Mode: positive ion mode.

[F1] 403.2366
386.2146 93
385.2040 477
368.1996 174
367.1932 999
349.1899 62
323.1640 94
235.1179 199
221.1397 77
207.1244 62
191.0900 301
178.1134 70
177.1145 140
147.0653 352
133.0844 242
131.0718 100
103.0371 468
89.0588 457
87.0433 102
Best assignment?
Reads as metal adduct ion. It comes off at 152 s.

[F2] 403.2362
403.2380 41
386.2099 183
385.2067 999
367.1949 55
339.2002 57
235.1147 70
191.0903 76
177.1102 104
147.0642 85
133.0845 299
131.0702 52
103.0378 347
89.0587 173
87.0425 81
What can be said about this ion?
Likely magnesium adduct ion: MgC14H36N4O6Na+. It comes off at 155 s.

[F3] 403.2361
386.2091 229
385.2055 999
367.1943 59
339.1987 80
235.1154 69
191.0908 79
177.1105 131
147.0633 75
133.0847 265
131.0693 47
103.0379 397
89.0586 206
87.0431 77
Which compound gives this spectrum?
Likely magnesium adduct ion: MgC14H36N4O6Na+. It comes off at 156 s.

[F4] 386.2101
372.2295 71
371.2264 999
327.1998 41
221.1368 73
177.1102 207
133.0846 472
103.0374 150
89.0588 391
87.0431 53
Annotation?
Likely magnesium adduct ion: MgC13H34N2O9+. This scan alone may not settle the call. It comes off at 156 s.

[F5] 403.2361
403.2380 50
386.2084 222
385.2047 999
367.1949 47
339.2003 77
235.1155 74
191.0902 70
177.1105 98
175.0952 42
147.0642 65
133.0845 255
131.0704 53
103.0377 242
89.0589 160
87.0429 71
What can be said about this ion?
Likely magnesium adduct ion: MgC14H36N4O6Na+. It comes off at 156 s.

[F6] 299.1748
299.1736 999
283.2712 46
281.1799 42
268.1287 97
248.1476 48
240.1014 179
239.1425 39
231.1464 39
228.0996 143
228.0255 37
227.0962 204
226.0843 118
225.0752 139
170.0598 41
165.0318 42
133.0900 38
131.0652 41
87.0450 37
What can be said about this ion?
Ion formula probably C18H23N2O2+. It comes off at 157 s.

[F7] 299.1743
299.1755 999 precursor
281.1605 33
281.0937 36
277.2524 30
268.1297 104 C17H18NO2+ (CH5N lost)
257.1327 35
250.1187 31
240.0982 160
228.0983 30
227.0929 322 C14H13NO2+•
226.0839 110 C14H12NO2+ (C4H11N lost)
225.0783 67 C14H11NO2+•
212.0735 127
209.0838 31
196.9751 29
185.0715 34
167.0802 41 C8H11N2O2+ (C10H12 lost)
107.0839 46 C8H11+ (C10H12N2O2 lost)
Best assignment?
Ion formula probably C18H23N2O2+. This scan alone may not settle the call. It comes off at 158 s.

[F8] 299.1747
299.1725 999 precursor
297.2186 37
289.1528 35
268.1387 116
241.1053 39
240.0999 376 C15H14NO2+ (C3H9N lost)
239.0926 40
238.8095 35
228.0947 90
227.0929 463 C14H13NO2+•
226.0849 71
225.0793 171
222.0870 43
212.0729 133
158.1203 35
128.0703 33 C6H10NO2+ (C12H13N lost)
124.0785 36
86.0971 37
Which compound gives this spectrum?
Ion formula probably C18H23N2O2+. It comes off at 159 s.

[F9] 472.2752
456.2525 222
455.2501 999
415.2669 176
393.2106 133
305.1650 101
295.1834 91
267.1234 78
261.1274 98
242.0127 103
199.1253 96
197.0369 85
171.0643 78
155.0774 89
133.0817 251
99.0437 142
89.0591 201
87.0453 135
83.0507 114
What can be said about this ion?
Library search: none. No formula scored well. By mass alone: 99.0437 C5H7O2+, 89.0591 C4H9O2+. Often a marker: 89.0591 (polyethylene glycol unit); isomers are possible. It comes off at 159 s.

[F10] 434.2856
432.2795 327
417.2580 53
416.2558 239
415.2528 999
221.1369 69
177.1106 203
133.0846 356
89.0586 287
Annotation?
[M+NH4]+ of C18H38O10, probably Nonaethylene glycol, OCCOCCOCCOCCOCCOCCOCCOCCOCCO. What was isolated is the M+2 isotope of that ion. It comes off at 160 s.

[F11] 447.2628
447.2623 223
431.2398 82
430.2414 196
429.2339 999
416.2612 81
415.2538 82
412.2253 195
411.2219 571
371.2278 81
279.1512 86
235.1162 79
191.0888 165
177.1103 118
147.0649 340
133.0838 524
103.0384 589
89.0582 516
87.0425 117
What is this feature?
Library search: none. No formula scored well. By mass alone: 103.0384 C4H7O3+, 89.0582 C4H9O2+, 87.0425 C4H7O2+. Often a marker: 89.0582 (polyethylene glycol unit); isomers are possible. It comes off at 160 s.

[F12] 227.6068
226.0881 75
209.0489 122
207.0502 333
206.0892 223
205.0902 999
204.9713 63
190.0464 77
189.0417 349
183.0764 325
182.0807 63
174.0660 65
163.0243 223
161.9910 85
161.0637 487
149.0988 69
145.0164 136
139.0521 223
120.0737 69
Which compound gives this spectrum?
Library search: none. No formula scored well. It comes off at 161 s.

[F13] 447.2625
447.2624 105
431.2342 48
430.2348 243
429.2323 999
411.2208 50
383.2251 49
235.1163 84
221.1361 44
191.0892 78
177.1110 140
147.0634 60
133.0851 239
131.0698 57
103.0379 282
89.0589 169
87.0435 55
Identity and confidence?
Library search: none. No formula scored well. By mass alone: 131.0698 C6H11O3+, 103.0379 C4H7O3+, 89.0589 C4H9O2+, 87.0435 C4H7O2+. Often a marker: 89.0589 (polyethylene glycol unit); isomers are possible. It comes off at 162 s.

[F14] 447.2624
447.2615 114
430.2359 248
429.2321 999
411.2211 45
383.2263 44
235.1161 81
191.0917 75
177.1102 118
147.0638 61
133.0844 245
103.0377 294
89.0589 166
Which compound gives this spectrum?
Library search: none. No formula scored well. By mass alone: 103.0377 C4H7O3+, 89.0589 C4H9O2+. Often a marker: 89.0589 (polyethylene glycol unit); isomers are possible. It comes off at 163 s.

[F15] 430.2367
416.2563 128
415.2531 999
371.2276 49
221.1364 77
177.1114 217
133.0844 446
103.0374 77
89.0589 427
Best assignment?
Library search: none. No formula scored well. By mass alone: 103.0374 C4H7O3+, 89.0589 C4H9O2+. Often a marker: 89.0589 (polyethylene glycol unit); isomers are possible. It comes off at 163 s.

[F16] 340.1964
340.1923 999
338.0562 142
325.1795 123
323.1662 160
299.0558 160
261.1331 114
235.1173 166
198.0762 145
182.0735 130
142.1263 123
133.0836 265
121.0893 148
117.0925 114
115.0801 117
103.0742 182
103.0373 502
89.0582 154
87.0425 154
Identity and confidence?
Ion formula probably C14H30NO8+. This scan alone may not settle the call. It comes off at 163 s.

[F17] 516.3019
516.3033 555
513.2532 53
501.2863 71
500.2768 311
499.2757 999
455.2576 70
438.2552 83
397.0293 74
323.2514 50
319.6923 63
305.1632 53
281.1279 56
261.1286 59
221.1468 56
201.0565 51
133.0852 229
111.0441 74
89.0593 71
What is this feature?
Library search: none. No formula scored well. Precursor loses NH3 to 499.2757. By mass alone: 111.0441 C6H7O2+, 89.0593 C4H9O2+. It comes off at 164 s.

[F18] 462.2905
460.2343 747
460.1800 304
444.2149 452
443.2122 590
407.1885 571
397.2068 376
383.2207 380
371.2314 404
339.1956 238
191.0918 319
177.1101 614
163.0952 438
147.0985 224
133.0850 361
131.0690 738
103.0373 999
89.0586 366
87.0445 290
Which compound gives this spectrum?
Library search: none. No formula scored well. By mass alone: 103.0373 C4H7O3+, 89.0586 C4H9O2+, 87.0445 C4H7O2+. Often a marker: 89.0586 (polyethylene glycol unit); isomers are possible. It comes off at 164 s.

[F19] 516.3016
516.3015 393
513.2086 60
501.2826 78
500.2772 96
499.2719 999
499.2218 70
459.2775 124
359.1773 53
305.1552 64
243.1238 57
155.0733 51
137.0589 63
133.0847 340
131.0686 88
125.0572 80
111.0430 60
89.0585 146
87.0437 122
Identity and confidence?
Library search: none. No formula scored well. Precursor loses NH3 to 499.2719. By mass alone: 89.0585 C4H9O2+, 87.0437 C4H7O2+. It comes off at 165 s.

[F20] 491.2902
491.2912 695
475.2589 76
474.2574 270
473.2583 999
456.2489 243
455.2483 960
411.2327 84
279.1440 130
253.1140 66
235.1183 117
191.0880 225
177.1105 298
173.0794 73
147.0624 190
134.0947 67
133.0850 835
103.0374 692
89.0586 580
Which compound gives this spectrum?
Ion formula probably C28H44O5P+. The call may need more than this one scan. It comes off at 166 s.

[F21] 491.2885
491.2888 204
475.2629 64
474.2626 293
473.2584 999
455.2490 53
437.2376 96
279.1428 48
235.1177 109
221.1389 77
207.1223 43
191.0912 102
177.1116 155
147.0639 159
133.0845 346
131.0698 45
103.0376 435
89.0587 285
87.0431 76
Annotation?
Ion formula probably C28H44O5P+. The call may need more than this one scan. It comes off at 167 s.

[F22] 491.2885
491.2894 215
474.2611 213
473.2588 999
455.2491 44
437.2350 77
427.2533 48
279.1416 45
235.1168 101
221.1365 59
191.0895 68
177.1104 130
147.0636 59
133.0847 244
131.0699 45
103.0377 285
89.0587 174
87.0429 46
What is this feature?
Ion formula probably C28H44O5P+. The call may need more than this one scan. It comes off at 169 s.

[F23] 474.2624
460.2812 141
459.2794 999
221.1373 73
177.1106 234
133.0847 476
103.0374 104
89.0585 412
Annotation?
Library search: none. No formula scored well. By mass alone: 103.0374 C4H7O3+, 89.0585 C4H9O2+. Often a marker: 89.0585 (polyethylene glycol unit); isomers are possible. It comes off at 169 s.

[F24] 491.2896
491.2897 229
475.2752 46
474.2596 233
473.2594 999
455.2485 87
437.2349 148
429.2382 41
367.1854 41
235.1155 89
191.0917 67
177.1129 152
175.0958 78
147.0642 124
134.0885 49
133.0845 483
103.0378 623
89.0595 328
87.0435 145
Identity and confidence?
Ion formula probably C28H44O5P+. The call may need more than this one scan. It comes off at 170 s.

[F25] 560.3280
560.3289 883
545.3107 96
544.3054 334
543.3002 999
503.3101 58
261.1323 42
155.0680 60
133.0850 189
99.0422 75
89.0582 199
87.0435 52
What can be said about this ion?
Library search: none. Formula candidates: C28H47N3NaO7+ 0.22. Precursor loses NH3 to 543.3002. By mass alone: 89.0582 C4H9O2+, 87.0435 C4H7O2+. Often a marker: 89.0582 (polyethylene glycol unit); isomers are possible. It comes off at 171 s.

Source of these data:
Sample origin: Homo sapiens
Acquired on: maXis impact HD
Preparation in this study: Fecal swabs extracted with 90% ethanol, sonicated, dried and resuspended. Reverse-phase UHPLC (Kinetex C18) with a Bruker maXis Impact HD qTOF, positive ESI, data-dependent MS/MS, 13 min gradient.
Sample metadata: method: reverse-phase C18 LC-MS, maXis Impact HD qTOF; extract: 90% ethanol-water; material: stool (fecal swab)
Title: American Gut Phase 1 - Metabolomics
Accession: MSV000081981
